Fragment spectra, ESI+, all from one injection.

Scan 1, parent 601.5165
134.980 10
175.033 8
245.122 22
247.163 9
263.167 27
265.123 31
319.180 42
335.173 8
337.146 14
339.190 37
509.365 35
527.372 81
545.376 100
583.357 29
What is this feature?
Ion formula probably C39H69O4+. A better scan would help confirm this. Much of the strong signal is not assigned to this ion. It comes off at 22.3 min.

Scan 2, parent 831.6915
125.000 5 C2H6O4P+
184.073 100 C5H15NO4P+
Which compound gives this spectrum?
Likely formula C47H95N2O7P ([M+H]+, ion C47H96N2O7P+). It comes off at 22.3 min.

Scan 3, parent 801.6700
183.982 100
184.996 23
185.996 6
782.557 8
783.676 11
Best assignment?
Ion formula probably C46H92N2O6P+. The selected precursor is its M+2 isotope peak. It comes off at 22.4 min.

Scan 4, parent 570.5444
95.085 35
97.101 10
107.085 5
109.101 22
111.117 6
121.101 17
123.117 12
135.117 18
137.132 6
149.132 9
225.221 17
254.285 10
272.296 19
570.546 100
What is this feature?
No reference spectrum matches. No confident formula. Small ions: 149.132 C11H17+, 137.132 C10H17+, 135.117 C10H15+, 123.117 C9H15+, 121.101 C9H13+, 111.117 C8H15+, 109.101 C8H13+, 107.085 C8H11+, 97.101 C7H13+, 95.085 C7H11+. It comes off at 22.4 min.

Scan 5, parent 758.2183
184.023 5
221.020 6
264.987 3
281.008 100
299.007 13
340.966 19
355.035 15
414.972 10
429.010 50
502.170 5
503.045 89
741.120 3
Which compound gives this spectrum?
Likely siloxane background ion. A better scan would help confirm this. It comes off at 22.5 min.

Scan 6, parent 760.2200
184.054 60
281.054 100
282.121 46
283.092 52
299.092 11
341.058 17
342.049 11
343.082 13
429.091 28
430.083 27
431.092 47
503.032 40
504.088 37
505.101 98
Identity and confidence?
Likely siloxane background ion. A better scan would help confirm this. It comes off at 22.5 min.

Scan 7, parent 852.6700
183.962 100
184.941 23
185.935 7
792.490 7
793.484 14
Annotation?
Ion formula probably C50H93NO7P+. The selected precursor is its M+2 isotope peak. It comes off at 22.7 min.

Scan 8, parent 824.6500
184.014 100 C7H7NO3P+
763.824 5
764.585 23
765.568 12
What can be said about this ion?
Likely formula C48H90NO7P ([M+H]+, ion C48H91NO7P+). A better scan would help confirm this. It comes off at 22.7 min.

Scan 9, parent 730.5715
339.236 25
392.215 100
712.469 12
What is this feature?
The ion is C41H81NO7P+. A better scan would help confirm this. It comes off at 22.9 min.

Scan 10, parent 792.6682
264.194 62
600.533 5 C39H70NO3+
612.545 100 C41H72O3+•
614.518 16
630.542 28
667.558 3
Best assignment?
Probably HexCer 42:2;O2, C48H91NO8, as [M+H-H2O]+. A better scan would help confirm this. It comes off at 23.3 min.

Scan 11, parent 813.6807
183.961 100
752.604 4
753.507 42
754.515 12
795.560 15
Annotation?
Ion formula probably C47H94N2O6P+. A better scan would help confirm this. Much of the strong signal is not assigned to this ion. It comes off at 23.5 min.

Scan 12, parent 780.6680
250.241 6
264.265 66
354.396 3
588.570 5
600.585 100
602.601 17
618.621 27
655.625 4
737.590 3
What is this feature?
The ion is C47H90NO7+. A better scan would help confirm this. It comes off at 23.8 min.

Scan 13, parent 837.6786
146.982 11 C2H5NaO4P+
654.615 100
778.607 49 C44H86NNaO6P+ (loss of C3H9N)
837.680 5 C47H95N2NaO6P+ (precursor)
Which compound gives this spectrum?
Probably SM 42:1;O2, C47H95N2O6P, as [M+Na]+. It comes off at 23.9 min.

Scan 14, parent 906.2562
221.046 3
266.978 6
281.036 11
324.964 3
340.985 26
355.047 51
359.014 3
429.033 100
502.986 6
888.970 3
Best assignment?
Likely siloxane background ion. A better scan would help confirm this. It comes off at 23.9 min.

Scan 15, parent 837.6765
146.982 10 C2H5NaO4P+
654.615 100
778.608 47 C44H86NNaO6P+ (loss of C3H9N)
837.680 4 C47H95N2NaO6P+ (precursor)
What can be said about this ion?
Probably SM 42:1;O2, C47H95N2O6P, as [M+Na]+. It comes off at 24.0 min.

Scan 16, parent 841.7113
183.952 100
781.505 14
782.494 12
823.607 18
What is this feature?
Ion formula probably C49H98N2O6P+. A better scan would help confirm this. Much of the strong signal is not assigned to this ion. It comes off at 24.2 min.

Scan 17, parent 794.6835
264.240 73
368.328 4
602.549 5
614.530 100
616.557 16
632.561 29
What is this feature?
Ion formula probably C48H92NO7+. It comes off at 24.2 min.

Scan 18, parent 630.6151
252.268 13 C17H34N+
264.268 100 C18H34N+
282.279 21 C18H36NO+
Which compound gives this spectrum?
A weak lead: Cer 42:2;O2, C42H81NO3, [M+H-H2O]+. It comes off at 24.2 min.

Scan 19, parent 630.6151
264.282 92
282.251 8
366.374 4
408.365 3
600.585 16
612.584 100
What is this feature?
The ion is C42H80NO2+. A better scan would help confirm this. It comes off at 24.2 min.

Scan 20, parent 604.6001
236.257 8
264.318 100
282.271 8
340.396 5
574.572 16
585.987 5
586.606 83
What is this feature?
The ion is C40H78NO2+. A better scan would help confirm this. Much of the strong signal is not assigned to this ion. It comes off at 24.3 min.

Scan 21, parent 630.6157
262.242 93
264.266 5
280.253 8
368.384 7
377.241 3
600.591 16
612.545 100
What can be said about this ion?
Ion formula probably C42H80NO2+. A better scan would help confirm this. Much of the strong signal is not assigned to this ion. It comes off at 24.5 min.

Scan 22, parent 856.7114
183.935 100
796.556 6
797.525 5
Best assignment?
Ion formula probably C50H99NO7P+. A better scan would help confirm this. Much of the strong signal is not assigned to this ion. It comes off at 24.5 min.

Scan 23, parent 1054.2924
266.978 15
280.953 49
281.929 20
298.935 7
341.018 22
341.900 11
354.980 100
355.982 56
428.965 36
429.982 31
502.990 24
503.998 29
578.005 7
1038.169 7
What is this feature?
Likely siloxane background ion. A better scan would help confirm this. It comes off at 24.9 min.

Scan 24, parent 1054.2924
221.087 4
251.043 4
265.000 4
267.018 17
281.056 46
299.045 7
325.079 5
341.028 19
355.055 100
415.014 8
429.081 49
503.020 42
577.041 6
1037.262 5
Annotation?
Likely siloxane background ion. A better scan would help confirm this. It comes off at 24.9 min.

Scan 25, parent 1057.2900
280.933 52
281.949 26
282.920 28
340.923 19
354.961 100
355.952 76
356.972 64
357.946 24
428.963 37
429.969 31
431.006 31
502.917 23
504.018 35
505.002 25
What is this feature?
Likely siloxane background ion. A better scan would help confirm this. It comes off at 24.9 min.

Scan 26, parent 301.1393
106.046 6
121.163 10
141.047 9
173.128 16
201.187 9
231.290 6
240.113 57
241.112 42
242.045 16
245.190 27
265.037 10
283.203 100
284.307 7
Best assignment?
The ion is C16H22NaO4+. Another ion of the same compound would help confirm this. It comes off at 25.0 min.

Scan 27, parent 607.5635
95.085 54 C7H11+
97.101 25 C7H13+
109.101 42 C8H13+
111.117 15 C8H15+
123.117 22 C9H15+
125.132 3 C9H17+
137.132 11 C10H17+
151.147 5 C11H19+
249.258 5 C18H33+
267.268 16 C18H35O+
439.203 9
495.264 28
551.328 6
607.565 100 C39H75O4+ (precursor)
What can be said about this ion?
Likely formula C39H76O5 ([M+H-H2O]+, ion C39H75O4+). Likely class: Glycerolipids. It comes off at 25.0 min.

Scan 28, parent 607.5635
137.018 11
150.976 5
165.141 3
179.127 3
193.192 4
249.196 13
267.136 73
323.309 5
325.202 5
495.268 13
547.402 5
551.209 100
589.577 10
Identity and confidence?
The ion is C39H75O4+. A better scan would help confirm this. It comes off at 25.0 min.

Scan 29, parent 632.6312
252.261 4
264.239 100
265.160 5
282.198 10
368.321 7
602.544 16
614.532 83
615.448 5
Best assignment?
The ion is C42H82NO2+. A better scan would help confirm this. Much of the strong signal is not assigned to this ion. It comes off at 25.0 min.

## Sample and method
Organism: Homo sapiens
Mass spectrometer: LTQ Velos ETD
Method: LC-MS/MS lipidomics, positive mode
Material: blood plasma
Clinical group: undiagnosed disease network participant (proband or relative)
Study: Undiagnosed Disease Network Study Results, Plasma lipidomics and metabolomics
